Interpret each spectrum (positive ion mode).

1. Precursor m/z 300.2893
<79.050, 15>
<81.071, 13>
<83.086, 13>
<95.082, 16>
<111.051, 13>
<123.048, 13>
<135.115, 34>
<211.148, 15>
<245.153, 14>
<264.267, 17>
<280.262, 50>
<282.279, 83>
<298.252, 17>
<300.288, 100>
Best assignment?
Ion formula C18H38NO2+; adduct and structure open. Retention 383 s.

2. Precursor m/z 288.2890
<80.947, 9>
<109.099, 12>
<121.100, 17> [C9H13+ (loss of C8H25NO2)]
<159.082, 10>
<175.001, 8>
<185.096, 10>
<226.260, 8>
<227.245, 9>
<240.263, 25>
<264.717, 8>
<269.275, 11>
<270.277, 100> [C17H36NO+ (loss of H2O)]
<271.283, 14>
<288.288, 99> [C17H38NO2+ (precursor)]
What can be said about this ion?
C17H38NO2+; most likely C17H37NO2 as [M+H]+. No structure assigned. Retention 383 s.

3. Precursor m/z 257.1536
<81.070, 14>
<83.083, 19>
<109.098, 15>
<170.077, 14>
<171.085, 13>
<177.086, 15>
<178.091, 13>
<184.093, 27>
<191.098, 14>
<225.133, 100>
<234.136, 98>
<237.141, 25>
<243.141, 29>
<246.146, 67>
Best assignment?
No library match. Formula: undetermined. Fragments with one fitting formula: 81.070 C6H9+. Retention 385 s.

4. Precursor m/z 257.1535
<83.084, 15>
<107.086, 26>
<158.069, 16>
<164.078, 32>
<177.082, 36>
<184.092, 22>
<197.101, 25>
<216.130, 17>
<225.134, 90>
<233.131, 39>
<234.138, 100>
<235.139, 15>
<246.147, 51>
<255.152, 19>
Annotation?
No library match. Formula: undetermined. Fragments with one fitting formula: 83.084 C6H11+. Retention 390 s.

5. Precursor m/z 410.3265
<107.083, 14>
<133.099, 8>
<161.130, 10>
<203.179, 9> [C15H23+]
<317.060, 8>
<337.250, 9>
<355.264, 10>
<357.277, 100> [C24H37O2+ (loss of 2 H2O + NH3)]
<358.284, 23> [C24H38O2+•]
<373.276, 8>
<393.354, 8>
<408.258, 13>
<408.308, 16>
<410.324, 14> [C24H44NO4+ (precursor)]
Annotation?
[M+NH4]+ of C24H40O4; a weak lead is Hyodeoxycholic acid, CC(CCC(=O)O)C1CCC2C3CC(O)C4CC(O)CCC4(C)C3CCC12C or something close to it. Likely class: Steroids and steroid derivatives. Retention 390 s.
Candidates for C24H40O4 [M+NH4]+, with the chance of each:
- Hyodeoxycholic acid, CC(CCC(=O)O)C1CCC2C3CC(O)C4CC(O)CCC4(C)C3CCC12C (0.07)
- ChenoDeoxyCholic acid, CC(CCC(=O)O)C1CCC2C3C(O)CC4CC(O)CCC4(C)C3CCC12C (0.05)
- Deoxycholic acid, CC(CCC(=O)O)C1CCC2C3CCC4CC(O)CCC4(C)C3CC(O)C12C (0.03)
- other (0.85)

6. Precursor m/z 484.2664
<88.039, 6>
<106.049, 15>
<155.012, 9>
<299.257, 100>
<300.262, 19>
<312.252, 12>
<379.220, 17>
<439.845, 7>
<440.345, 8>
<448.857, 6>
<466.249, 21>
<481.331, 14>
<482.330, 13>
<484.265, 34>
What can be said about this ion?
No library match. Formula: undetermined. Fragments with one fitting formula: 106.049 C3H8NO3+, 88.039 C3H6NO2+. Retention 394 s.

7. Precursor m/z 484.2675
<88.038, 12> [C3H6NO2+]
<106.048, 11> [C3H8NO3+]
<155.009, 12> [C3H8O5P+]
<173.020, 9> [C3H10O6P+]
<299.258, 100> [C18H35O3+ (loss of C3H8NO6P)]
<300.263, 11>
<312.250, 7> [C18H34NO3+ (loss of C3H9O6P)]
<379.227, 15>
<448.848, 7>
<466.257, 20> [C21H41NO8P+ (loss of H2O)]
<481.322, 21>
<482.296, 11>
<482.328, 14>
<484.268, 29> [C21H43NO9P+ (precursor)]
Identity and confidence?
Tentatively the lipid LPS 15:0 (C21H42NO9P, [M+H]+). Retention 395 s.

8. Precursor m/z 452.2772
<104.111, 7>
<119.086, 13>
<133.101, 9> [C10H13+]
<173.129, 7>
<184.072, 8> [C5H15NO4P+]
<280.263, 13> [C18H34NO+ (loss of C3H9O6P)]
<311.257, 100> [C19H35O3+ (loss of C2H8NO4P)]
<312.264, 25>
<391.225, 11>
<434.267, 26> [C21H41NO6P+ (loss of H2O)]
<435.269, 17>
<437.309, 8>
<450.330, 11>
<452.275, 96> [C21H43NO7P+ (precursor)]
Identity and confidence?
Ion formula probably C21H43NO7P+. Likely class: Glycerophospholipids. Retention 395 s.

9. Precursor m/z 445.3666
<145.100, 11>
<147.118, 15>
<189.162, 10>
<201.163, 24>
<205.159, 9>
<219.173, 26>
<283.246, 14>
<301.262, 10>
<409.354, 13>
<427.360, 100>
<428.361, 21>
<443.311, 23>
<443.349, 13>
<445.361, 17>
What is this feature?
C29H49O3+; most likely C29H48O3 as [M+H]+. No structure assigned. Retention 396 s.

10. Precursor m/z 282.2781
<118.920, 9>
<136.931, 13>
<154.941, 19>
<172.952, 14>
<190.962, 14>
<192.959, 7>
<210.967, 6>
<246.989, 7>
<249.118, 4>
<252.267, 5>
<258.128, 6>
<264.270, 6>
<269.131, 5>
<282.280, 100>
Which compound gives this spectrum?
Ion formula probably C18H36NO+. Retention 397 s.

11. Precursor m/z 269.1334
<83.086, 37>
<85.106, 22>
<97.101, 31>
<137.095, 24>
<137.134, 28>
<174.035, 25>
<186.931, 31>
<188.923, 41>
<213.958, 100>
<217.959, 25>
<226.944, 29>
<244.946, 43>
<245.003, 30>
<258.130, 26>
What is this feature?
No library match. Formula: undetermined. Fragments with one fitting formula: 97.101 C7H13+, 83.086 C6H11+. Retention 397 s.

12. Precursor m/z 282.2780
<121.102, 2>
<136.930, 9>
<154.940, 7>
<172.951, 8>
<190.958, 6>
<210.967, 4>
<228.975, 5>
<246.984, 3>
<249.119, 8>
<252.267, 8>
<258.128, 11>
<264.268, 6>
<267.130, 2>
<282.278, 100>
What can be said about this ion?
Ion formula probably C18H36NO+. Retention 398 s.

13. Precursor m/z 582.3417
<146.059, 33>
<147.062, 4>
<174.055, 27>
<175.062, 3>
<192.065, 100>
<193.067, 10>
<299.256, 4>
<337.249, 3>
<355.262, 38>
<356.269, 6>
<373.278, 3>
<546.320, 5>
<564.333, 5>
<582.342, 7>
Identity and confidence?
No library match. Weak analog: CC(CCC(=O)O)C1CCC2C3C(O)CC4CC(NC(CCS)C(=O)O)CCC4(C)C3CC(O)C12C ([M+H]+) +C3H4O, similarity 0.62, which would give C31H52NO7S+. Formula: undetermined. Retention 400 s.

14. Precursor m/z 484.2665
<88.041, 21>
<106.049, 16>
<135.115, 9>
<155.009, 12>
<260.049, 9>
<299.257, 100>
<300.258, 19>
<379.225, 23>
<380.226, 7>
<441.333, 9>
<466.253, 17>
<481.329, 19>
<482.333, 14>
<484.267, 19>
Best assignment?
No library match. Formula: undetermined. Mass differences fit H2O to 466.253. Fragments with one fitting formula: 106.049 C3H8NO3+. Retention 402 s.

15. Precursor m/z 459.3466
<121.101, 25> [C9H13+]
<145.101, 29> [C11H13+]
<147.114, 25>
<177.162, 41> [C13H21+]
<187.146, 24> [C14H19+]
<203.178, 34> [C15H23+]
<233.153, 30> [C15H21O2+]
<247.172, 28>
<395.332, 37>
<423.322, 34> [C29H43O2+ (loss of 2 H2O)]
<441.336, 100> [C29H45O3+ (loss of H2O)]
<442.335, 25>
<457.365, 48>
<459.345, 26> [C29H47O4+ (precursor)]
What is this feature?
C29H47O4+; most likely C29H46O4 as [M+H]+. No structure assigned. Retention 403 s.

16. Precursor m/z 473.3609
<119.085, 50> [C9H11+]
<133.100, 57> [C10H13+]
<173.134, 74>
<187.147, 64> [C14H19+]
<191.179, 97> [C14H23+]
<201.163, 88> [C15H21+]
<215.180, 55>
<229.195, 48> [C17H25+]
<299.256, 71> [C18H35O3+ (loss of C12H14O)]
<306.278, 54>
<437.336, 78> [C30H45O2+ (loss of 2 H2O)]
<455.354, 100>
<471.306, 61>
<473.362, 67> [C30H49O4+ (precursor)]
Identity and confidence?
C30H49O4+; most likely C30H48O4 as [M+H]+. No structure assigned. Retention 404 s.
Candidates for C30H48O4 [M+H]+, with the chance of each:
- Maslinic acid, CC1(C)CCC2(C(=O)O)CCC3(C)C(=CCC4C5(C)CC(O)C(O)C(C)(C)C5CCC43C)C2C1 (0.27)
- Echinocystic acid, CC1(C)CCC2(C(=O)O)C(O)CC3(C)C(=CCC4C5(C)CCC(O)C(C)(C)C5CCC43C)C2C1 (0.10)
- CC1(C(=O)O)CCC2(C)CCC3(C)C(=CC(O)C4C5(C)CCC(O)C(C)(C)C5CCC43C)C2C1 (0.08)
- mesembryanthemoidigenic acid, CC1(CO)CCC2(C(=O)O)CCC3(C)C(=CCC4C5(C)CCC(O)C(C)(C)C5CCC43C)C2C1 (0.08)
- Hederagenin, CC1(C)CCC2(C(=O)O)CCC3(C)C(=CCC4C5(C)CCC(O)C(C)(CO)C5CCC43C)C2C1 (0.07)
- other (0.40)

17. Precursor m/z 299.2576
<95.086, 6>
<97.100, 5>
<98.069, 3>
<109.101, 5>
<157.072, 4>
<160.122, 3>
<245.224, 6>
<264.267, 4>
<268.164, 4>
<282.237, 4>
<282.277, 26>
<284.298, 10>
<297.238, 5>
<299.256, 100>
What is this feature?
Ion formula probably C18H35O3+. Retention 407 s.

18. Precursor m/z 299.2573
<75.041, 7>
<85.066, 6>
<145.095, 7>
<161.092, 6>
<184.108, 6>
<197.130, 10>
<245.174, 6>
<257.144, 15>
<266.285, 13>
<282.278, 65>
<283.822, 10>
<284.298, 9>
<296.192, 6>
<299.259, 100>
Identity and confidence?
Ion formula probably C18H35O3+. Much of the strong signal is not assigned to this ion. Retention 408 s.

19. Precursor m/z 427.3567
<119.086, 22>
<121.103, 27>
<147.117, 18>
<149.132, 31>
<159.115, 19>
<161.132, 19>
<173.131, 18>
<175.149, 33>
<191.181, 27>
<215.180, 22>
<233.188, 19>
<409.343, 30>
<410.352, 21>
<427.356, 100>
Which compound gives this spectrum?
Ion formula C29H47O2+; adduct and structure open. Retention 408 s.

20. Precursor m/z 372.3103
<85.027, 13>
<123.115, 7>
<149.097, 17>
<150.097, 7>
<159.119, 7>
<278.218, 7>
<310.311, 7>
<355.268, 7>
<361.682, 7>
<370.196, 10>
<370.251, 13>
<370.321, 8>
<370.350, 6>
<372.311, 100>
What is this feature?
Ion formula probably C21H42NO4+. Retention 409 s.

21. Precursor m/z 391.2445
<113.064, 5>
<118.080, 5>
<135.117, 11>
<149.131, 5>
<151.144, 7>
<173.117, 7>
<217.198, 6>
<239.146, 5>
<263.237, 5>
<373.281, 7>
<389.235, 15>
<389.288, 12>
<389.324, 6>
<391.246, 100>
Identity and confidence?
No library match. Formula: undetermined. Fragments with one fitting formula: 149.131 C11H17+. Retention 410 s.

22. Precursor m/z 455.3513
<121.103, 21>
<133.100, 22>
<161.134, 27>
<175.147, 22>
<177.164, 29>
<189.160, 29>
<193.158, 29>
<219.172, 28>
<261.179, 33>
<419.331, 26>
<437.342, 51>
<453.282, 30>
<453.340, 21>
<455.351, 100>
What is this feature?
Ion formula C30H47O3+; adduct and structure open. Retention 411 s.

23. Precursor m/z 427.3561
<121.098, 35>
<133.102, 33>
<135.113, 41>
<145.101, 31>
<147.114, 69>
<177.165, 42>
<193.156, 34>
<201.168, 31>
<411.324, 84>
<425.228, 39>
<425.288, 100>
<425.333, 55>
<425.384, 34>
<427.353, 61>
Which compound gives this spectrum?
Ion formula probably C29H47O2+. Much of the strong signal is not assigned to this ion. Retention 411 s.

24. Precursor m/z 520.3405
<86.097, 4>
<124.999, 5> [C2H6O4P+]
<149.095, 1>
<184.073, 100> [C5H15NO4P+]
<185.073, 4>
<221.070, 2>
<337.272, 2>
<402.307, 2>
<481.323, 2>
<502.331, 2>
<517.351, 4>
<518.340, 3>
<518.391, 2>
<520.338, 46> [C26H51NO7P+ (precursor)]
Annotation?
Probably LPC 18:2, C26H50NO7P, as [M+H]+. Retention 412 s.

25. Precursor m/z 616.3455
<142.027, 4>
<207.006, 13>
<225.015, 8> [C6H10O7P+]
<243.025, 13> [C6H12O8P+]
<268.052, 11>
<286.067, 97> [C8H17NO8P+]
<287.070, 9>
<302.304, 8> [C18H40NO2+]
<313.273, 5> [C19H37O3+]
<555.291, 4> [C25H48O11P+ (loss of C2H7NO)]
<580.361, 4>
<598.330, 15> [C27H53NO11P+ (loss of H2O)]
<614.328, 6>
<616.345, 100> [C27H55NO12P+ (precursor)]
Best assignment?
C27H55NO12P+; most likely C27H54NO12P as [M+H]+. No structure assigned. Likely class: Glycerophospholipids. Retention 413 s.

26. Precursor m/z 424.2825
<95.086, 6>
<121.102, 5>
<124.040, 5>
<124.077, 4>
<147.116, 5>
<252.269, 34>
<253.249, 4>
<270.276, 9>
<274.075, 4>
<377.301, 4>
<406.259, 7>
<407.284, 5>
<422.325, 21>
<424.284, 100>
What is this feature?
Ion formula probably C27H38NO3+. Retention 413 s.

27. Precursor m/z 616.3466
<142.025, 7> [C2H9NO4P+]
<201.164, 4> [C15H21+]
<207.005, 7> [C6H8O6P+]
<225.013, 5> [C6H10O7P+]
<243.024, 12> [C6H12O8P+]
<250.049, 5> [C15H8NO3+]
<268.061, 5>
<286.069, 92>
<287.066, 4> [C12H16O6P+]
<302.305, 5> [C18H40NO2+]
<313.278, 7>
<314.281, 4> [C22H36N+]
<598.343, 11>
<616.346, 100> [C27H55NO12P+ (precursor)]
What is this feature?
C27H55NO12P+; most likely C27H54NO12P as [M+H]+. No structure assigned. Retention 414 s.

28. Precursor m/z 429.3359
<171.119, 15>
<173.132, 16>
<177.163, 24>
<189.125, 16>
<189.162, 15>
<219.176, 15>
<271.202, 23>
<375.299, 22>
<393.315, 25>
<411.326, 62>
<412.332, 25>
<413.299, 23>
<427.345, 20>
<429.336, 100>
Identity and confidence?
C28H45O3+; most likely C28H44O3 as [M+H]+. No structure assigned. Retention 415 s.

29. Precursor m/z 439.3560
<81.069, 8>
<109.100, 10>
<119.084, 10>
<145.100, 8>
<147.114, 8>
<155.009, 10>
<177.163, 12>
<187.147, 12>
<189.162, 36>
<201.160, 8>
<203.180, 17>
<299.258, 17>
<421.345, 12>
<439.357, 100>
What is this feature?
Ion formula C30H47O2+; adduct and structure open. Retention 420 s.

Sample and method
Organism or sample type: Mus musculus
Instrument: Bruker impact HD (Q-TOF)
Preparation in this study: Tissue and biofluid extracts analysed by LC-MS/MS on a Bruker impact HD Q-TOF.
Treatment: poly(I:C) (maternal immune stimulation)
Material: feces
Time: embryonic day 17.5
Dataset: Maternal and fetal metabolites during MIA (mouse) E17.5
Tags: Microbiome, pregnancy, fetomaternal
